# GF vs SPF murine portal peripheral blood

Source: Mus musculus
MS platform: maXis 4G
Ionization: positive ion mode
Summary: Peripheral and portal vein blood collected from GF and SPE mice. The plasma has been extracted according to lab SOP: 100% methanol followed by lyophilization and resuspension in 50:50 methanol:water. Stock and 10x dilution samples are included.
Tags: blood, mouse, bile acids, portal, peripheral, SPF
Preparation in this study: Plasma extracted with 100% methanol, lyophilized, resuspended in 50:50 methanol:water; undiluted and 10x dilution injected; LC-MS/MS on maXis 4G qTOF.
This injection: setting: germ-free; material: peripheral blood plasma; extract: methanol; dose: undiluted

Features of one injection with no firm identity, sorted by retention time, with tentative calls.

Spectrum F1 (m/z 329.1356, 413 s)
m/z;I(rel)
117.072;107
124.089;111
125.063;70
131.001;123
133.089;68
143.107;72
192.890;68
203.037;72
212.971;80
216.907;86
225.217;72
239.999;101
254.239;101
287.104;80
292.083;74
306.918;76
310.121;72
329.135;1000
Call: Tentative composition C17H22NaO5+. This ion alone may not settle the call.

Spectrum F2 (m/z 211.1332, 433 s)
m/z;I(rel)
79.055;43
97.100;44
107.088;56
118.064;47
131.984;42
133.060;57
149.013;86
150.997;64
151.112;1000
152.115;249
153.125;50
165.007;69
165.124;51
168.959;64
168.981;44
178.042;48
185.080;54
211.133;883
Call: C12H19O3+; most likely C12H18O3 as [M+H]+. No structure assigned. Confidence 0.88.
Chance of each structure for C12H18O3 [M+H]+: Jasmonic acid, CCC=CCC1C(=O)CCC1CC(=O)O, p=7%; CC(=O)OC1OC=C(C)C2CCC(C)C12, p=4%; none of these, p=89%
Fragment ions: 79.055 C6H7+ (loss of C6H12O3); 151.112 C10H15O+ (loss of C2H4O2); 211.133 precursor

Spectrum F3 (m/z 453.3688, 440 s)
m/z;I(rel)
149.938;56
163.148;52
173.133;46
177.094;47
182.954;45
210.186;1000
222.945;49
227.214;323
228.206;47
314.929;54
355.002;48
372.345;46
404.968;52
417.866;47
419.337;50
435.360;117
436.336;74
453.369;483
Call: Losses from the precursor: H2O to 435.360. Formula candidates: C26H49N2O4+ (score 0.79, explains 45%). Top candidate: [M+H]+ of C26H48N2O4. If C26H49N2O4+: peaks explained: 435.360 C26H47N2O3+, 227.214 C13H27N2O+, 210.186 C13H24NO+, 173.133 C13H17+, 163.148 C12H19+. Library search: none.

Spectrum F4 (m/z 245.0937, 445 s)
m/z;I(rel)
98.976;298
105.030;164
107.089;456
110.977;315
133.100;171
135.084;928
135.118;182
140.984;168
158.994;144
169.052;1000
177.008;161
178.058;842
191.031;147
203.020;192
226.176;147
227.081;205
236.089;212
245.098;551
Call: Low-mass fragments fit 135.118 C10H15+. Formula: undetermined. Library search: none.

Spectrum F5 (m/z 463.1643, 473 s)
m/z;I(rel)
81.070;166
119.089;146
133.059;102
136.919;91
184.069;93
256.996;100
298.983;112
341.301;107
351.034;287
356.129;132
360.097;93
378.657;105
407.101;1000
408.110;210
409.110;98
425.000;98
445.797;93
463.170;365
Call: Losses from the precursor: C4H8 to 407.101. Formula: undetermined. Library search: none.

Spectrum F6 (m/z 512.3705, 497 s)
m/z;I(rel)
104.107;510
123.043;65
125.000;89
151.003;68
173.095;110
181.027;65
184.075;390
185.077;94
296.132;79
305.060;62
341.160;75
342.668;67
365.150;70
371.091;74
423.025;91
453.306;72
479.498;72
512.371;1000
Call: Tentative composition C25H55NO7P+.

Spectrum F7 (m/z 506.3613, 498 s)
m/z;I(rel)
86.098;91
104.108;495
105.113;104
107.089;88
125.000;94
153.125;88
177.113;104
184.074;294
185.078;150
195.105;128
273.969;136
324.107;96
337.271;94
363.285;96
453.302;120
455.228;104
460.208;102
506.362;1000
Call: Tentative composition C26H53NO6P+.

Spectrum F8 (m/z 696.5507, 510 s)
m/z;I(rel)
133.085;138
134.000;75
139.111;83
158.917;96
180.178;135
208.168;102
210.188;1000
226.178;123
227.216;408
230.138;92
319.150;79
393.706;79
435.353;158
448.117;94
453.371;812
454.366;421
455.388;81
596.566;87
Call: Formula: undetermined. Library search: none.

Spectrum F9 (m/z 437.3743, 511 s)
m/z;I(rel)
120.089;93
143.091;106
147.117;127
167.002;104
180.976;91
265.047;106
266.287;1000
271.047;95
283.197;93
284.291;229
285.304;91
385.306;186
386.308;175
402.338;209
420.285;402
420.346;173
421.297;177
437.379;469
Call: Losses from the precursor: H2O + NH3 to 402.338. Low-mass fragments fit 147.117 C11H15+. Formula: undetermined. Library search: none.

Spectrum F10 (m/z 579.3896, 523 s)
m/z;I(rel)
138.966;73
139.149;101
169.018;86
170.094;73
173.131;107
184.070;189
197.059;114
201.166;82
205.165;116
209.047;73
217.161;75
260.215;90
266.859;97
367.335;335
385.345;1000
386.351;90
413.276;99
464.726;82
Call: Tentative composition C33H55O8+. Confidence 0.76.
Fragment ions: 139.149 C10H19+; 197.059 C13H9O2+; 201.166 C15H21+; 209.047 C10H9O5+; 217.161 C15H21O+; 367.335 C27H43+; 385.345 C27H45O+ (loss of C6H10O7)

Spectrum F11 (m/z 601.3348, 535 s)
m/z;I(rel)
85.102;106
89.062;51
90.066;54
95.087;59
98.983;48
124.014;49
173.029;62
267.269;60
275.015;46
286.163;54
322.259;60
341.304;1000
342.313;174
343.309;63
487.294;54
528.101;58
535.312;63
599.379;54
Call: Probably LPI 18:0, C27H53O12P, as [M+H]+. Confidence 0.74.
Fragment ions: 85.102 C6H13+; 95.087 C7H11+; 173.029 C3H9O8+; 267.269 C18H35O+; 341.304 C21H41O3+; 487.294 C25H43O9+ (loss of C2H11O3P)

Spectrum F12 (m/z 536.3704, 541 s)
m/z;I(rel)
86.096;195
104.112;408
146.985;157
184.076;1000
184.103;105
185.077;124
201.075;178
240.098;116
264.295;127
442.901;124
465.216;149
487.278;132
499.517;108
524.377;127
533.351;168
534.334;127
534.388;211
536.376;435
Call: Composition C27H55NO7P+; not identified further.

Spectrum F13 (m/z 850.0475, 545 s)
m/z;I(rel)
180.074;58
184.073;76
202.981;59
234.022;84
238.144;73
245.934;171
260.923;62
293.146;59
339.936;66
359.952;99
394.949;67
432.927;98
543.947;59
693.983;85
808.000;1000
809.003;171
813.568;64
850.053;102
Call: Losses from the precursor: C3H6 to 808.000. Formula: undetermined. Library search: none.

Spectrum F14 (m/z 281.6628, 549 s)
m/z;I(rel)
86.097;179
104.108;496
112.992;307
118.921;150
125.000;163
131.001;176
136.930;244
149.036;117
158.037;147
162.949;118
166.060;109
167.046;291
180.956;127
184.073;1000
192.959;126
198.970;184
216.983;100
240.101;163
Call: Formula: undetermined. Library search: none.

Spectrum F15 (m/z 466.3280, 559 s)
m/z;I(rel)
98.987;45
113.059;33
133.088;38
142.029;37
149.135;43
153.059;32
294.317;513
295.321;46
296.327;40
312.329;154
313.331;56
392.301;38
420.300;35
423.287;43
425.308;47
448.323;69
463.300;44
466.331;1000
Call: A weak lead: LPE O-18:1, C23H48NO6P, [M+H]+. Confidence 0.57.
Fragment ions: 294.317 C20H40N+ (loss of C3H9O6P); 312.329 C20H42NO+ (loss of C3H7O5P); 423.287 C21H44O6P+ (loss of C2H5N); 425.308 C21H46O6P+ (loss of C2H3N); 448.323 C23H47NO5P+ (loss of H2O); 466.331 precursor

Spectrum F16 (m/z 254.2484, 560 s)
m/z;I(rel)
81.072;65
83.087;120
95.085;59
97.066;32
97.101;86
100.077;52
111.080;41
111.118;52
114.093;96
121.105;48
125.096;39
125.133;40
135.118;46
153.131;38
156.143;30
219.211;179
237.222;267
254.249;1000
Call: A weak lead: FA 16:1 amide, C16H31NO, [M+H]+. Confidence 0.54.
Fragment ions: 83.087 C6H11+ (loss of C10H21NO); 95.085 C7H11+ (loss of C9H21NO); 97.066 C6H9O+ (loss of C10H23N); 97.101 C7H13+ (loss of C9H19NO); 100.077 C5H10NO+ (loss of C11H22); 111.080 C7H11O+ (loss of C9H21N); 111.118 C8H15+ (loss of C8H17NO); 114.093 C6H12NO+ (loss of C10H20); 125.096 C8H13O+ (loss of C8H19N); 125.133 C9H17+ (loss of C7H15NO); 135.118 C10H15+ (loss of C6H17NO); 219.211 C16H27+ (loss of H2O + NH3); 237.222 C16H29O+ (loss of NH3); 254.249 precursor

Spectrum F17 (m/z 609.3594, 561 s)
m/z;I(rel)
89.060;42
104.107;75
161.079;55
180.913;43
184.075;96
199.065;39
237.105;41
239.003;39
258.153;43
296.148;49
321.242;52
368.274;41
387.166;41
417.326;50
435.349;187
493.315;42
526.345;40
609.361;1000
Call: Low-mass fragments fit 104.107 C5H14NO+, 89.060 C4H9O2+. Commonly read as 104.107 (choline), 89.060 (polyethylene glycol unit), though other structures fit. Formula: undetermined. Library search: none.

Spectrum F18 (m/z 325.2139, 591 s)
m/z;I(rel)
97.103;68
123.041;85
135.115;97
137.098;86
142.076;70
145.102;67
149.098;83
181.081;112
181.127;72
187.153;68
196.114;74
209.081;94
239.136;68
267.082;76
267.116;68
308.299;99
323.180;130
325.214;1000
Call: Composition C20H30NaO2+; not identified further. This ion alone may not settle the call.

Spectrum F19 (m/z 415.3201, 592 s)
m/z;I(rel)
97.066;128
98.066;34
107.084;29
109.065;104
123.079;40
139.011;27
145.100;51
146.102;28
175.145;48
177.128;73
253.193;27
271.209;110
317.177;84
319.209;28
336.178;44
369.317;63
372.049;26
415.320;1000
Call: Composition C27H43O3+; not identified further.

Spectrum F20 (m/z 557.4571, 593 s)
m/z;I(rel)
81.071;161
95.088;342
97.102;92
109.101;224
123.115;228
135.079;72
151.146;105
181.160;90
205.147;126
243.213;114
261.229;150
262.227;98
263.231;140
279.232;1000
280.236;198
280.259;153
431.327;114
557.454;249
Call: Possibly a dimer of the ion at 279.232. Low-mass fragments fit 97.102 C7H13+, 81.071 C6H9+. Formula: undetermined. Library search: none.

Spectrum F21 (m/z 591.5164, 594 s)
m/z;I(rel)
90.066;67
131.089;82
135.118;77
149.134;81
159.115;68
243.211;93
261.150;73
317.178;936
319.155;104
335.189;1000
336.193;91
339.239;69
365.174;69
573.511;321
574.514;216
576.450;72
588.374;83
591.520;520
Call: Losses from the precursor: H2O to 573.511. Low-mass fragments fit 149.134 C11H17+, 135.118 C10H15+. Formula: undetermined. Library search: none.

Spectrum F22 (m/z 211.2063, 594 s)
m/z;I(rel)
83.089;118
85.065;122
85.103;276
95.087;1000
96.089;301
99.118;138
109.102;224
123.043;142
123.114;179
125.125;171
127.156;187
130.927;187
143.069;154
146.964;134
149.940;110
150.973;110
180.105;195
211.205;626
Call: Low-mass fragments fit 109.102 C8H13+, 99.118 C7H15+, 95.087 C7H11+, 85.103 C6H13+. Formula: undetermined. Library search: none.

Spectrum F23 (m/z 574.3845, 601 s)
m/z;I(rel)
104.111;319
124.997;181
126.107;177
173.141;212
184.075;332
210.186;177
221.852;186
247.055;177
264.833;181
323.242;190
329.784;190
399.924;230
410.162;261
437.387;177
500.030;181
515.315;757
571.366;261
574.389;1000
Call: Composition C28H58NNaO7P+; not identified further. A better scan would help confirm this.

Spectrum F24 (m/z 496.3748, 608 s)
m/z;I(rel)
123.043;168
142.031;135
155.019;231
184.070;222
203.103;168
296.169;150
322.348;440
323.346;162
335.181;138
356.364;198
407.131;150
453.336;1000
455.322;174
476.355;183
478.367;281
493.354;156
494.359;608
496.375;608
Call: Composition C25H55NO6P+; not identified further. A better scan would help confirm this.

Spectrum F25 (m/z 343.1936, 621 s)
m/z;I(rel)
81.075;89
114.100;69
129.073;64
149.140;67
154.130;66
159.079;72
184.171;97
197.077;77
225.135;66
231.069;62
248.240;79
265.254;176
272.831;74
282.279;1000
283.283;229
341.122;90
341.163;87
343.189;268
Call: Low-mass fragments fit 149.140 C5H17N4O+. Formula: undetermined. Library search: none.
